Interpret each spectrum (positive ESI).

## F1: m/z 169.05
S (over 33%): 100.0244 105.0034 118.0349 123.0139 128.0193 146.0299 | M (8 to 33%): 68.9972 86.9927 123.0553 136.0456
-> Small ions: 123.0553 C6H7N2O+. Retention 1989 s.

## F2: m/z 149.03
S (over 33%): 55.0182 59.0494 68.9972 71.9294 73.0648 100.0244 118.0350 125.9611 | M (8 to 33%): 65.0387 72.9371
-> No confident match or formula. Retention 1989 s.

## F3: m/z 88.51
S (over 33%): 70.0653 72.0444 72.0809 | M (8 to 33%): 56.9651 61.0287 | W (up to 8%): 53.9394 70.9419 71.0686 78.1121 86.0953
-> No confident match or formula. Retention 1989 s.

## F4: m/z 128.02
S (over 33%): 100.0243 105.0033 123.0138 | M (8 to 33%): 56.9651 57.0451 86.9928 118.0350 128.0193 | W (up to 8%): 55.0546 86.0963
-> Probably not a sample metabolite as such: magnesium adduct ion, MgC3H6NO3+. Retention 1991 s.

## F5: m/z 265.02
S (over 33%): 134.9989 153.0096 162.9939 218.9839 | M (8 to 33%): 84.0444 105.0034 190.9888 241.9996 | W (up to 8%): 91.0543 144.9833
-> Unknown. Retention 1993 s.

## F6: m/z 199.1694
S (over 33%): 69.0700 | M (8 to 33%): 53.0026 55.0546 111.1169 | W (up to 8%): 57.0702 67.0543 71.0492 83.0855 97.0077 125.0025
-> Small ions: 111.1169 C8H15+, 69.0700 C5H9+, 55.0546 C4H7+. Retention 1994 s.

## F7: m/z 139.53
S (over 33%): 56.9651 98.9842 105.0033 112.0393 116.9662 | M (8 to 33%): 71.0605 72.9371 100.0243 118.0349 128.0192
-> Not annotated. Retention 1995 s.

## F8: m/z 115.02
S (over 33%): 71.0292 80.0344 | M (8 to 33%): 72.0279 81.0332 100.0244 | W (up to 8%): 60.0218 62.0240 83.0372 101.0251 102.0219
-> Small ions: 81.0332 C5H5O+. Retention 1997 s.

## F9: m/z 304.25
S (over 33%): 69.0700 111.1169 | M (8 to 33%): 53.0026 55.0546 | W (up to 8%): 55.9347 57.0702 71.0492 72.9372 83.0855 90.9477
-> Small ions: 111.1169 C8H15+, 69.0700 C5H9+, 55.0546 C4H7+. Retention 2000 s.

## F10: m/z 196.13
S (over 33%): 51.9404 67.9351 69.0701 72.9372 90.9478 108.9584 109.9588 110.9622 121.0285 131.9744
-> Small ions: 69.0701 C5H9+. Retention 2006 s.

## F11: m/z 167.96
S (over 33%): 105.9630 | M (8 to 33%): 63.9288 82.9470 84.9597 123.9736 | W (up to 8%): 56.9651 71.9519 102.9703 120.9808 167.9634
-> Likely inorganic or metal-containing ion. Retention 2008 s.

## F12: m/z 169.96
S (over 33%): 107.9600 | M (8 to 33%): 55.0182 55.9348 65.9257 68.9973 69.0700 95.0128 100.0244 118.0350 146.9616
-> No annotation. Retention 2010 s.

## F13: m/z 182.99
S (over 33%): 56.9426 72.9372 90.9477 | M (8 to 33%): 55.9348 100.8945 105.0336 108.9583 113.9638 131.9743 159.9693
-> Likely inorganic or metal-containing ion. Retention 2011 s.

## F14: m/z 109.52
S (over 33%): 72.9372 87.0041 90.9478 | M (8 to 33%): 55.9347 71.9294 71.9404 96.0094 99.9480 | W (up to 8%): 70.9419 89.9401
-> Likely inorganic or metal-containing ion. Retention 2012 s.

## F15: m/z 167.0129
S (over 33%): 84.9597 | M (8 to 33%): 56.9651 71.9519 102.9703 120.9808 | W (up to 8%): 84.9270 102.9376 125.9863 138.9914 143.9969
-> Probably not a sample metabolite as such: calcium adduct ion, CaC5H7N2O2+. Retention 2029 s.

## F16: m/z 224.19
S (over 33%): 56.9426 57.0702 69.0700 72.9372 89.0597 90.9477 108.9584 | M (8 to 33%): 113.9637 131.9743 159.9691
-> Not annotated. Retention 2030 s.

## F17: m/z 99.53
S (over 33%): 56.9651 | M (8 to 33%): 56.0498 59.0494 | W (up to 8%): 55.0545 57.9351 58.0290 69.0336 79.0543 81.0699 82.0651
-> Unknown. Retention 2033 s.

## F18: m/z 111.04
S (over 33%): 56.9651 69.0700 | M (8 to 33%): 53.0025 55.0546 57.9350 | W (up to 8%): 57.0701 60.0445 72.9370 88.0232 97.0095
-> Small ions: 55.0546 C4H7+. Retention 2034 s.

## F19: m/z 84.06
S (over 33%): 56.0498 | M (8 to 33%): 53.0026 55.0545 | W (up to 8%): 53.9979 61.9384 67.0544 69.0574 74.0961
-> Not annotated. Retention 2035 s.

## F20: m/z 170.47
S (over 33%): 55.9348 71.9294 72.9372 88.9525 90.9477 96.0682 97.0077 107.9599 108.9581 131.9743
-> Unassigned. Retention 2037 s.

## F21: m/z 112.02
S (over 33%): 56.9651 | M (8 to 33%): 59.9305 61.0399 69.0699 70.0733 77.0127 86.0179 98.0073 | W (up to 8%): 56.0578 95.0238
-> Not annotated. Retention 2039 s.

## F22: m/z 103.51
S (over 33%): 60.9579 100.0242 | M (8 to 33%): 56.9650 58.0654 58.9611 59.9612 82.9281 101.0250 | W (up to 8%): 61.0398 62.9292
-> No annotation. Retention 2039 s.

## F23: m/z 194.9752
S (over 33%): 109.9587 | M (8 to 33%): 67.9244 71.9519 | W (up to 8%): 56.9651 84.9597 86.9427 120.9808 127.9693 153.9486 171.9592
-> Likely inorganic or metal-containing ion. Retention 2044 s.

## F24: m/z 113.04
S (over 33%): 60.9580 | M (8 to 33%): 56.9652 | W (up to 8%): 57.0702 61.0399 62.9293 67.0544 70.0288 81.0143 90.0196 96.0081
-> Unknown. Retention 2044 s.

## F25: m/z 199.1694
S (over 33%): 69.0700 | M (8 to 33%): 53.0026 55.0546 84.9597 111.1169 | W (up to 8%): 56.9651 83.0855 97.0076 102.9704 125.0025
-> Small ions: 111.1169 C8H15+, 69.0700 C5H9+, 55.0546 C4H7+. Retention 2049 s.

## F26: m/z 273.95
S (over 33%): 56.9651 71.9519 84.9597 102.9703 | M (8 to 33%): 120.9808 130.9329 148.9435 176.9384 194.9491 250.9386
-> Likely inorganic or metal-containing ion. Retention 2050 s.

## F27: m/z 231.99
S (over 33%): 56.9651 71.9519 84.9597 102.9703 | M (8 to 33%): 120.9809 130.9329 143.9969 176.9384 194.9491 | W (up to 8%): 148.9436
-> Likely inorganic or metal-containing ion. Retention 2052 s.

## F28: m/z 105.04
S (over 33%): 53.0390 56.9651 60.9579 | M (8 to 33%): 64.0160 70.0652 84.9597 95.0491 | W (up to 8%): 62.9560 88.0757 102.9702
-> Not annotated. Retention 2054 s.

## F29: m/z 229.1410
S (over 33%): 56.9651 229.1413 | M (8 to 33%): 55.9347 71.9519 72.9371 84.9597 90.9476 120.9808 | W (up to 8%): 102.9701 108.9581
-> No confident match or formula. Retention 2054 s.

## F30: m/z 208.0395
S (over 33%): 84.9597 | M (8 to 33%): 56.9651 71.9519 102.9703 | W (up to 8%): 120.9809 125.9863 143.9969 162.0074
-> Likely inorganic or metal-containing ion. Retention 2055 s.

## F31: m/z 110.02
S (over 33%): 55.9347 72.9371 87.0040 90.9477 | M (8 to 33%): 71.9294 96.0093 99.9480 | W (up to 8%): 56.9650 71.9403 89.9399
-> Likely inorganic or metal-containing ion. Retention 2057 s.

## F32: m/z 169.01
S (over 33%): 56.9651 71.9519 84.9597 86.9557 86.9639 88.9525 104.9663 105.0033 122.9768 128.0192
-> Likely inorganic or metal-containing ion. Retention 2058 s.

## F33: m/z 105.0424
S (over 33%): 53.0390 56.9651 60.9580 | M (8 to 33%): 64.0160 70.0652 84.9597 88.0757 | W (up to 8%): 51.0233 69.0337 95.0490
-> Small ions: 53.0390 C4H5+, 51.0233 C4H3+. Retention 2066 s.

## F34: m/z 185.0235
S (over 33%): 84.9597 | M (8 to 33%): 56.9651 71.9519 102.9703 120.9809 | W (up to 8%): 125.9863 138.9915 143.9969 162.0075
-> Probably not a sample metabolite as such: calcium adduct ion, CaC5H9N2O3+. Retention 2068 s.

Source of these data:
Acquired on: Q Exactive
Sample: run type: standard; method: MS/MS fragmentation, positive mode; material: metabolite standard mixture 2 (amino acids, organic acids, sugars, lactones, carnitine, choline)
Study: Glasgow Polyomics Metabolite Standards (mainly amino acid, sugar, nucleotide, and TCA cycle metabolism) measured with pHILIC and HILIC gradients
